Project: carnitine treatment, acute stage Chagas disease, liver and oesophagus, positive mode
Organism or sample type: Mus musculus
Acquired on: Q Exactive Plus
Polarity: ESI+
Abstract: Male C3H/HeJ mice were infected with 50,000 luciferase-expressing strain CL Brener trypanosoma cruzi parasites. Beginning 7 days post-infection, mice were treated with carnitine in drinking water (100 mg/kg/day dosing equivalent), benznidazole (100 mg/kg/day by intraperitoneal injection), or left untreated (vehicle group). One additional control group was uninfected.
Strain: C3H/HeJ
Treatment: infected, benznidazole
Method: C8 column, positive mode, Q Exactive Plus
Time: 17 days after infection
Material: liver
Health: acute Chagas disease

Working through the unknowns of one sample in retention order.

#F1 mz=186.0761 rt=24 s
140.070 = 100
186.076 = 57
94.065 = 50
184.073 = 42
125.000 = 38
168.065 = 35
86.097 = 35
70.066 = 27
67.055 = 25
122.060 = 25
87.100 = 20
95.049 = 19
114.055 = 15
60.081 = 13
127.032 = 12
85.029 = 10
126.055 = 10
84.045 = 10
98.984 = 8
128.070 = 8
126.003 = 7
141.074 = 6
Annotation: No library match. No formula scored well. Losses from the precursor: H2O to 168.065, CH2O2 to 140.070, CH2O2 + H2O to 122.060. Small ions: 114.055 C5H8NO2+, 95.049 C6H7O+, 94.065 C6H8N+, 85.029 C4H5O2+, 84.045 C4H6NO+, 70.066 C4H8N+, 67.055 C5H7+, 60.081 C3H10N+. Commonly read as 70.066 (proline immonium), though other structures fit.

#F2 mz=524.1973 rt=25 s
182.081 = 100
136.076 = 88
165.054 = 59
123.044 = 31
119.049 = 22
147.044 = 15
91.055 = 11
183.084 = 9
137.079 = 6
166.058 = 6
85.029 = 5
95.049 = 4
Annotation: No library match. No formula scored well. Small ions: 91.055 C7H7+, 85.029 C4H5O2+.

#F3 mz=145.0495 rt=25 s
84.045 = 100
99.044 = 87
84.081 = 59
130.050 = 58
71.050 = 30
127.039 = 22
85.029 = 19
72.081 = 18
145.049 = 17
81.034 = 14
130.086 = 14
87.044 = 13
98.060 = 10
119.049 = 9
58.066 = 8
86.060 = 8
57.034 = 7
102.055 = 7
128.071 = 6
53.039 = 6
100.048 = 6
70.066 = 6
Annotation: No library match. No formula scored well. Losses from the precursor: H2O to 127.039, CH2O2 to 99.044, C2H4O2 to 85.029, C2H2O3 to 71.050. Small ions: 99.044 C5H7O2+, 87.044 C4H7O2+, 85.029 C4H5O2+, 84.045 C4H6NO+, 81.034 C5H5O+, 71.050 C4H7O+, 57.034 C3H5O+, 53.039 C4H5+. Commonly read as 84.045 (glutamate or glutamine fragment), though other structures fit.

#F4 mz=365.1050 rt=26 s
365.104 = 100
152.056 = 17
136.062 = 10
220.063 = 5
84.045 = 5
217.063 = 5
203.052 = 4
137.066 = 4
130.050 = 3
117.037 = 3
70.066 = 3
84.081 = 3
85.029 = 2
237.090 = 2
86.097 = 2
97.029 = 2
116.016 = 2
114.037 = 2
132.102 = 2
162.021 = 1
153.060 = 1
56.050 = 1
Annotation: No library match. No formula scored well. Losses from the precursor: C6H10O5 to 203.052. Small ions: 130.050 C5H8NO3+, 97.029 C5H5O2+, 86.097 C5H12N+, 85.029 C4H5O2+, 84.081 C5H10N+, 84.045 C4H6NO+, 70.066 C4H8N+, 56.050 C3H6N+. Commonly read as 84.081 (lysine or pipecolate immonium), 84.045 (glutamate or glutamine fragment), 70.066 (proline immonium), though other structures fit.

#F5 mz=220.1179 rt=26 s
85.029 = 100 [C4H5O2+]
90.055 = 82 [C3H8NO2+]
104.107 = 80 [C5H14NO+]
220.118 = 40 [precursor]
202.107 = 25 [C9H16NO4+]
218.138 = 24
184.097 = 17 [C9H14NO3+]
102.092 = 15 [C5H12NO+]
124.076 = 13 [C7H10NO+]
98.024 = 12 [C4H4NO2+]
72.081 = 12 [C4H10N+]
116.034 = 11 [C4H6NO3+]
60.081 = 10 [C3H10N+]
145.049 = 9 [C6H9O4+]
72.045 = 9 [C3H6NO+]
159.065 = 9 [C7H11O4+]
86.032 = 9
85.065 = 8 [C5H9O+]
86.097 = 8 [C5H12N+]
99.044 = 8 [C5H7O2+]
175.086 = 8
84.045 = 7 [C4H6NO+]
Annotation: Tentatively pantothenic acid, CC(C)(CO)C(O)C(=O)NCCC(=O)O (C9H17NO5, [M+H]+).
Structure candidates for C9H17NO5 [M+H]+, most likely first: pantothenic acid, CC(C)(CO)C(O)C(=O)NCCC(=O)O (65%) | CC(C)(CO)C(O)C(=O)OCCC(N)=O (9%) | 3-[(2,4-dihydroxy-4-methylpentanoyl)amino]propanoic acid, CC(C)(O)CC(O)C(=O)NCCC(=O)O (5%) | 3-[(3,5-dihydroxy-3-methylpentanoyl)amino]propanoic acid, CC(O)(CCO)CC(=O)NCCC(=O)O (4%) | other (17%)

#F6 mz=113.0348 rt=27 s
113.035 = 100 [precursor]
70.029 = 35 [C3H4NO+]
96.008 = 19 [C4H2NO2+]
68.050 = 18
70.066 = 6
95.024 = 5 [C4H3N2O+]
87.044 = 4
59.050 = 3
69.034 = 2
111.056 = 2
86.072 = 2
84.081 = 2
69.071 = 2
67.055 = 2
86.060 = 1
97.011 = 1
83.061 = 1
72.938 = 1
71.033 = 1
Annotation: Tentatively Uracil, O=c1cc[nH]c(=O)[nH]1 (C4H4N2O2, [M+H]+). Likely class: Diazines.
Structure candidates for C4H4N2O2 [M+H]+, most likely first: Uracil, O=c1cc[nH]c(=O)[nH]1 (56%) | other (44%)

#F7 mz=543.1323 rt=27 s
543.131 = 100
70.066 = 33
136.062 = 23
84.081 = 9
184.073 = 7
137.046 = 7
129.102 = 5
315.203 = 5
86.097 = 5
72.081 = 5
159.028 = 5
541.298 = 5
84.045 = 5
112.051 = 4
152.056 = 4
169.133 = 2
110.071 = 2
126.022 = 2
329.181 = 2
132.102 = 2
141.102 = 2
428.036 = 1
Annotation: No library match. No formula scored well. Small ions: 112.051 C4H6N3O+, 110.071 C5H8N3+, 86.097 C5H12N+, 84.081 C5H10N+, 84.045 C4H6NO+, 72.081 C4H10N+, 70.066 C4H8N+. Commonly read as 84.081 (lysine or pipecolate immonium), 70.066 (proline immonium), though other structures fit.

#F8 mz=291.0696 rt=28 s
159.027 = 100 [C5H4N4NaO+]
291.070 = 22 [precursor]
147.044 = 14
85.029 = 12 [C4H5O2+]
72.081 = 10 [C4H10N+]
204.102 = 8
120.081 = 7 [C8H10N+]
127.039 = 6 [C6H7O3+]
70.066 = 5 [C4H8N+]
58.066 = 5 [C3H8N+]
160.032 = 5
275.175 = 4
84.081 = 4 [C5H10N+]
166.086 = 4
102.092 = 4
84.045 = 4
111.044 = 3
Annotation: Tentatively Inosine, O=c1nc[nH]c2c1ncn2C1OC(CO)C(O)C1O (C10H12N4O5, [M+Na]+). Likely class: Purine nucleosides.
Structure candidates for C10H12N4O5 [M+Na]+, most likely first: Inosine, O=c1nc[nH]c2c1ncn2C1OC(CO)C(O)C1O (52%) | O=C1N=CN=C2C1C=NN2C1OC(CO)C(O)C1O (3%) | other (45%)
